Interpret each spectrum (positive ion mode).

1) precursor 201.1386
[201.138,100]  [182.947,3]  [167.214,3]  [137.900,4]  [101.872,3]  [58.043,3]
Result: Best ion formula, uncertain: C13H17N2+. This scan alone may not settle the call. RT 10.3 min.

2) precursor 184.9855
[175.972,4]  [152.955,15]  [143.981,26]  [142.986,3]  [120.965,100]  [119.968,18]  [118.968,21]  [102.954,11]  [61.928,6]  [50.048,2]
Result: Likely inorganic or metal-containing ion. RT 10.2 min.

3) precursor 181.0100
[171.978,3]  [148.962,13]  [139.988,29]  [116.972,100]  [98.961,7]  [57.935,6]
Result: Likely inorganic or metal-containing ion. RT 10.6 min.

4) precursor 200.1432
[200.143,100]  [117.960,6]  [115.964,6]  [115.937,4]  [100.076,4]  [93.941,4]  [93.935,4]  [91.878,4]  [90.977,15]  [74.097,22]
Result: Composition C14H18N+; not identified further. This scan alone may not settle the call. RT 10.9 min.

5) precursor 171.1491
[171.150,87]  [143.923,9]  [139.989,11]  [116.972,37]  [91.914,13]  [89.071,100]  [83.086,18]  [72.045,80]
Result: [M+H]+ of C9H18N2O; best candidate, uncertain: 3-Cyclohexyl-1,1-dimethylurea, CN(C)C(=O)NC1CCCCC1. RT 10.2 min.
Assigned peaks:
171.150 C9H19N2O+ precursor
89.071 C3H9N2O+
83.086 C6H11+
72.045 C3H6NO+
Ranked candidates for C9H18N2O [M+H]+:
3-Cyclohexyl-1,1-dimethylurea, CN(C)C(=O)NC1CCCCC1 57%
other 43%

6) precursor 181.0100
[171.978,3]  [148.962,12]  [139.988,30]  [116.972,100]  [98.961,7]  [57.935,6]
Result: Likely inorganic or metal-containing ion. RT 10.3 min.

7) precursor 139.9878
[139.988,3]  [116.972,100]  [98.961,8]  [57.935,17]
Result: Likely inorganic or metal-containing ion. RT 10.5 min.

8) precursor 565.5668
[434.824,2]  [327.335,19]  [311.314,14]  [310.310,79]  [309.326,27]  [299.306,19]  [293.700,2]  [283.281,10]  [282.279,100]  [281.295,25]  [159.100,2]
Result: Likely N-[2-(hexadecanoylamino)ethyl]octadecanamide, CCCCCCCCCCCCCCCCCC(=O)NCCNC(=O)CCCCCCCCCCCCCCC or a close isomer (C36H72N2O2, [M+H]+). Class: Fatty Acyls. RT 10.3 min.
Assigned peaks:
310.310 C20H40NO+
309.326 C20H41N2+
299.306 C18H39N2O+
282.279 C18H36NO+
281.295 C18H37N2+
Ranked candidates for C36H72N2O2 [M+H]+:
N-[2-(hexadecanoylamino)ethyl]octadecanamide, CCCCCCCCCCCCCCCCCC(=O)NCCNC(=O)CCCCCCCCCCCCCCC 73%
other 27%

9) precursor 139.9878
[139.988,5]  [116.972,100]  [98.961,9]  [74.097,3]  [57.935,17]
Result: Likely inorganic or metal-containing ion. RT 11.0 min.

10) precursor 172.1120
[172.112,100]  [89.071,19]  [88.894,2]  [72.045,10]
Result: Best ion formula, uncertain: C12H14N+. This scan alone may not settle the call. RT 10.2 min.

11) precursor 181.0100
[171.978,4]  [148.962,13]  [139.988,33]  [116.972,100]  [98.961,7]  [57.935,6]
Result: Likely inorganic or metal-containing ion. RT 10.4 min.

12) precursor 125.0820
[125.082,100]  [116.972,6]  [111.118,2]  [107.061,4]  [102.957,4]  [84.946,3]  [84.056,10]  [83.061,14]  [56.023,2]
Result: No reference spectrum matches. Formula: undetermined. Fragments with one fitting formula: 84.056 C3H6N3+, 83.061 C4H7N2+. RT 10.9 min.

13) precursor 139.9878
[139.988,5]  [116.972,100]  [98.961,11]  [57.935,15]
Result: Likely inorganic or metal-containing ion. RT 10.6 min.

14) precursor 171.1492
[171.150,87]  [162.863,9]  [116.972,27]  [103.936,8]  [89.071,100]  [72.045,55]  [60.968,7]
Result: [M+H]+ of C9H18N2O; best candidate, uncertain: 3-Cyclohexyl-1,1-dimethylurea, CN(C)C(=O)NC1CCCCC1. RT 10.8 min.
Assigned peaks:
171.150 C9H19N2O+ precursor
89.071 C3H9N2O+
72.045 C3H6NO+
Ranked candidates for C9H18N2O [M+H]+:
3-Cyclohexyl-1,1-dimethylurea, CN(C)C(=O)NC1CCCCC1 56%
other 44%

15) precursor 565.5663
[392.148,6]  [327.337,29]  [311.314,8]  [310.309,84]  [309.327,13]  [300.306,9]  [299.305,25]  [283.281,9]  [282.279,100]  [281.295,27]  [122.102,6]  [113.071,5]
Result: Likely N-[2-(hexadecanoylamino)ethyl]octadecanamide, CCCCCCCCCCCCCCCCCC(=O)NCCNC(=O)CCCCCCCCCCCCCCC or a close isomer (C36H72N2O2, [M+H]+). Class: Fatty Acyls. RT 10.4 min.
Assigned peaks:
327.337 C20H43N2O+
310.309 C20H40NO+
309.327 C20H41N2+
299.305 C18H39N2O+
282.279 C18H36NO+
281.295 C18H37N2+
113.071 C5H9N2O+
Ranked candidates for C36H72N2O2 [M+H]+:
N-[2-(hexadecanoylamino)ethyl]octadecanamide, CCCCCCCCCCCCCCCCCC(=O)NCCNC(=O)CCCCCCCCCCCCCCC 73%
other 27%

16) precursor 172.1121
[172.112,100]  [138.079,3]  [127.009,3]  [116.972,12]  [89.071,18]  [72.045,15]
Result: Best ion formula, uncertain: C12H14N+. This scan alone may not settle the call. RT 10.5 min.

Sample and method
Sample origin: Rattus
Acquired on: Q Exactive
Preparation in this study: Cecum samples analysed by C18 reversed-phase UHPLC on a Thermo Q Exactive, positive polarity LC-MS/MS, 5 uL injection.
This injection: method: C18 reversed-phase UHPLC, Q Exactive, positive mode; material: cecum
Project: SEED - Rat Cecum
Accession: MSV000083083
